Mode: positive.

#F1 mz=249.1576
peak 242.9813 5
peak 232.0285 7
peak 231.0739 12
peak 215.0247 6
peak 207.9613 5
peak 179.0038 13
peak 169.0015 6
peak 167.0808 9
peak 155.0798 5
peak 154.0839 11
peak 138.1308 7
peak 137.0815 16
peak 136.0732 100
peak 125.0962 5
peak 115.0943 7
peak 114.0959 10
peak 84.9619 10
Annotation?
Ion formula C12H22N2NaO2+; adduct and structure open. A better scan would help confirm this. Elutes at 1.3 min.
Assigned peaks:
  154.0839 C6H13NNaO2+ loss of C6H9N
  136.0732 C6H11NNaO+
  125.0962 C8H13O+

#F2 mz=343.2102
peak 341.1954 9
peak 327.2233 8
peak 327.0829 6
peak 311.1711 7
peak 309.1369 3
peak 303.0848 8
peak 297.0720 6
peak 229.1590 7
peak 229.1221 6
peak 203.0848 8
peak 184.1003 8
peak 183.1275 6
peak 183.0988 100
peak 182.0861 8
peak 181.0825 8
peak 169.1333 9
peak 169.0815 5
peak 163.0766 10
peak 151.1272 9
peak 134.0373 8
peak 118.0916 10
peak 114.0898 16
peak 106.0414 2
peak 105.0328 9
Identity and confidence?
Ion formula C16H32NaO6+; adduct and structure open. A better scan would help confirm this. Elutes at 1.4 min.
Assigned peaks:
  183.0988 C8H16NaO3+
  181.0825 C8H14NaO3+
  163.0766 C10H11O2+

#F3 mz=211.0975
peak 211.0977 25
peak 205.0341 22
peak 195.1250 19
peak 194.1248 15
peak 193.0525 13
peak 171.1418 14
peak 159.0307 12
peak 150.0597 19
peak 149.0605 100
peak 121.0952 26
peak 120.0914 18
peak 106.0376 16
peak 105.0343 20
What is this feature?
Ion formula C11H15O4+; adduct and structure open. A better scan would help confirm this. Elutes at 1.2 min.

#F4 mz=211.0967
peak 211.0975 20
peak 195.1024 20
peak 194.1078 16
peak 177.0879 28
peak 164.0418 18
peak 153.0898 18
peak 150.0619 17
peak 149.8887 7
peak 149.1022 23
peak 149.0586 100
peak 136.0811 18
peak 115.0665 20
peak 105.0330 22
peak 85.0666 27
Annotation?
Likely 2-(2-Hydroxyethoxy)ethyl benzoate, O=C(OCCOCCO)c1ccccc1 (C11H14O4, [M+H]+). A better scan would help confirm this. Elutes at 1.6 min.
Possible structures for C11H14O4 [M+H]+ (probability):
  0.76 2-(2-Hydroxyethoxy)ethyl benzoate, O=C(OCCOCCO)c1ccccc1
  0.24 none of these
Assigned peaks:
  211.0975 C11H15O4+ precursor
  153.0898 C9H13O2+ loss of C2H2O2
  149.0586 C9H9O2+ (*CCOC(=O)c1ccccc1)
  105.0330 C7H5O+ benzoyl
  85.0666 C5H9O+

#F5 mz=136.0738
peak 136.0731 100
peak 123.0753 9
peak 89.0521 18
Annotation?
Ion formula probably C6H11NNaO+. A better scan would help confirm this. Elutes at 1.3 min.

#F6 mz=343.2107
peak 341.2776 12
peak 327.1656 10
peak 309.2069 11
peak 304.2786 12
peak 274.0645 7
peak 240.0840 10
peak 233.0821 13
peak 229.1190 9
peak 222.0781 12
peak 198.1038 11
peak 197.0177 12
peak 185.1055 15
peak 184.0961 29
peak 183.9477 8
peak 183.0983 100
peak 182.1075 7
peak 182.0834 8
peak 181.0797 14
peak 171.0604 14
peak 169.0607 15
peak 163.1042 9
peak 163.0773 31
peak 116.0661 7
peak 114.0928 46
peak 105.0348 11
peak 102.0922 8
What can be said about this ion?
Ion formula C16H32NaO6+; adduct and structure open. A better scan would help confirm this. Much of the strong signal is not assigned to this ion. Elutes at 1.4 min.

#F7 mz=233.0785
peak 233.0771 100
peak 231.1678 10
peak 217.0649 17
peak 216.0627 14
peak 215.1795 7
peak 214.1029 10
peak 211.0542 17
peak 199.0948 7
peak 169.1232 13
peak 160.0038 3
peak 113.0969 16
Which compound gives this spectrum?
Ion formula probably C11H14NaO4+. A better scan would help confirm this. Elutes at 1.4 min.

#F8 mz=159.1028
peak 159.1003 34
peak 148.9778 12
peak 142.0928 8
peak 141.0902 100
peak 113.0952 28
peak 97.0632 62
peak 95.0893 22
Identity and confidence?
C8H15O3+; most likely C8H14O3 as [M+H]+. No structure assigned. Elutes at 1.7 min.
Assigned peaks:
  159.1003 C8H15O3+ precursor
  141.0902 C8H13O2+ loss of H2O
  113.0952 C7H13O+ loss of CH2O2
  97.0632 C6H9O+ loss of C2H6O2

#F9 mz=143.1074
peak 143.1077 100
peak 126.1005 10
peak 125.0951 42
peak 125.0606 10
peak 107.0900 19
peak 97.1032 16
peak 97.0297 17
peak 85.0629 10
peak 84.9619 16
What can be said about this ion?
Ion formula probably C8H15O2+. A better scan would help confirm this. Elutes at 1.3 min.

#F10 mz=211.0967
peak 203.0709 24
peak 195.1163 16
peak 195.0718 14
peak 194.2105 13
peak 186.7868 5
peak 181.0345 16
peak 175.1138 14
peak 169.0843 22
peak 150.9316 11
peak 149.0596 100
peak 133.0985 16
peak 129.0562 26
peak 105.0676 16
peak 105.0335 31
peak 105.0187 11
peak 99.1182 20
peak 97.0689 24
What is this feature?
Ion formula probably C11H15O4+. Elutes at 1.4 min.
Possible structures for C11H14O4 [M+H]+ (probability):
  0.46 2-(2-Hydroxyethoxy)ethyl benzoate, O=C(OCCOCCO)c1ccccc1
  0.54 none of these
Assigned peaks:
  169.0843 C9H13O3+ loss of C2H2O
  149.0596 C9H9O2+ loss of C2H6O2
  129.0562 C6H9O3+ loss of C5H6O
  105.0335 C7H5O+
  105.0187 C3H5O4+

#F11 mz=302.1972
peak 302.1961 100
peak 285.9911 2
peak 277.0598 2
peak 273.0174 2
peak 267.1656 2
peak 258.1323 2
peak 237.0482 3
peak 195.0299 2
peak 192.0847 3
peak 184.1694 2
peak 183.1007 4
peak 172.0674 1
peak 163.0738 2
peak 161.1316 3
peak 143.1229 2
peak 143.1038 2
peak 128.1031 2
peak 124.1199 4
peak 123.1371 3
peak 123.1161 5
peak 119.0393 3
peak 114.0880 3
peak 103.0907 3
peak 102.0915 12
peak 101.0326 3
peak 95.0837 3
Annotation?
Ion formula probably C15H28NO5+. A better scan would help confirm this. Elutes at 1.4 min.

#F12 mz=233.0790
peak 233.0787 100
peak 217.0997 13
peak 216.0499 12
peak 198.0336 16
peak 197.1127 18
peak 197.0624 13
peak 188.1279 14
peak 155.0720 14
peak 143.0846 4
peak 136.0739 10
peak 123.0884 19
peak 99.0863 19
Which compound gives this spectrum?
Ion formula probably C11H14NaO4+. A better scan would help confirm this. Elutes at 1.4 min.

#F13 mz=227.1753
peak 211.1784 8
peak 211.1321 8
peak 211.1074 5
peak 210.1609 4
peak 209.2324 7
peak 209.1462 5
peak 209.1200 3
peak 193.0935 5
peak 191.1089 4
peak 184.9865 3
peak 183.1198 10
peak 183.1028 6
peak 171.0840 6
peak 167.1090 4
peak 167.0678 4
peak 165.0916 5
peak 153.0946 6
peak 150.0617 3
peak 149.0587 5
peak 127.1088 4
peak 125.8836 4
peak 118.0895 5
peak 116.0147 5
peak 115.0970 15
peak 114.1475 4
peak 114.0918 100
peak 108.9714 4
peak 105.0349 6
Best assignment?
Ion formula C12H23N2O2+; adduct and structure open. A better scan would help confirm this. Elutes at 1.3 min.
Assigned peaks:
  114.0918 C6H12NO+
  105.0349 C7H5O+

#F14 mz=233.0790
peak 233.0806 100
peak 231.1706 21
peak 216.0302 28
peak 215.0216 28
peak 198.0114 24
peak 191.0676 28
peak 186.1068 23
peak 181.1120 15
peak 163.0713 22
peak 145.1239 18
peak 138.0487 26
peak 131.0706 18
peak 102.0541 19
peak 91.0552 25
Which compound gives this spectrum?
Ion formula probably C11H14NaO4+. A better scan would help confirm this. Elutes at 1.4 min.

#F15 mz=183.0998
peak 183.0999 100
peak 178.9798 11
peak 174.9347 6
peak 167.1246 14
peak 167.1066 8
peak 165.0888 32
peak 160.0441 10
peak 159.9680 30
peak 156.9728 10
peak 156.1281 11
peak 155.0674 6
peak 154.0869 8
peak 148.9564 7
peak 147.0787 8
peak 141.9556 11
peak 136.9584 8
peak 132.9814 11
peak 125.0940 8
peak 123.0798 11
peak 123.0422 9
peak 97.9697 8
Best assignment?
Ion formula probably C10H15O3+. A better scan would help confirm this. Elutes at 1.6 min.

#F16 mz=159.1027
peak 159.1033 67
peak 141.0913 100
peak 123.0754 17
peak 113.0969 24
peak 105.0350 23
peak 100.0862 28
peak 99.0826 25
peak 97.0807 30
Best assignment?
Ion formula probably C8H15O3+. Elutes at 1.7 min.
Possible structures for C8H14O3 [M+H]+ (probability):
  0.12 4-hydroxy-5-methyl-3-propyloxolan-2-one, CCCC1C(=O)OC(C)C1O
  0.04 hex-3-en-1-yl methyl carbonate, CCC=CCCOC(=O)OC
  0.04 2-acetyl-4-hydroxy-3-methylpentanal, CC(=O)C(C=O)C(C)C(C)O
  0.80 none of these
Assigned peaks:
  159.1033 C8H15O3+ precursor
  141.0913 C8H13O2+ loss of H2O
  113.0969 C7H13O+ loss of CH2O2

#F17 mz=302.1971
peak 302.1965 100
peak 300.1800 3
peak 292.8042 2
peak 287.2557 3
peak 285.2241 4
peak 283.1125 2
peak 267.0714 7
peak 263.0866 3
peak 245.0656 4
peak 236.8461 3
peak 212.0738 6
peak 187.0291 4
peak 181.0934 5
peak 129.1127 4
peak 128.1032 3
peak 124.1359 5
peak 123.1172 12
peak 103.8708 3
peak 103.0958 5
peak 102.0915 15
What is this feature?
Ion formula C15H28NO5+; adduct and structure open. A better scan would help confirm this. Elutes at 1.3 min.

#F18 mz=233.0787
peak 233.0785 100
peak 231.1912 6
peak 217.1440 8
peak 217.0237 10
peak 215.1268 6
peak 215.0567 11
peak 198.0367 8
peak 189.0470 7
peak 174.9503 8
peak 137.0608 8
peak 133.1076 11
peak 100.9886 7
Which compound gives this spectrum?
Ion formula probably C11H14NaO4+. Another ion of the same compound would help confirm this. Elutes at 1.8 min.

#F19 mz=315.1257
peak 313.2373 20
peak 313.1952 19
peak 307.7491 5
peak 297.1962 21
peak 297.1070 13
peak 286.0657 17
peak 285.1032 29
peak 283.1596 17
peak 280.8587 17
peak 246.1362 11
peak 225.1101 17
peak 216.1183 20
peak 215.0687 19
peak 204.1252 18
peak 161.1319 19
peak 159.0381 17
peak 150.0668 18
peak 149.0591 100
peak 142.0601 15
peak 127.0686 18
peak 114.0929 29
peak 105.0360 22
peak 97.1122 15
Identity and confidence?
Ion formula probably C18H19O5+. A better scan would help confirm this. Much of the strong signal is not assigned to this ion. Elutes at 1.6 min.

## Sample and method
Sample origin: Homo sapiens
MS platform: maXis
Study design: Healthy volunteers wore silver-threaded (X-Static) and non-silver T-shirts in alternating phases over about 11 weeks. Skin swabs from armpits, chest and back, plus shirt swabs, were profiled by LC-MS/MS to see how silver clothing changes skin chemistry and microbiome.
Sample: method: reverse phase C18, positive ESI, Maxis Impact II; time: Week 11; clinical group: healthy; material: skin swab, armpit
Title: Lululemon clothes study
Tags: clothes, beauty
MassIVE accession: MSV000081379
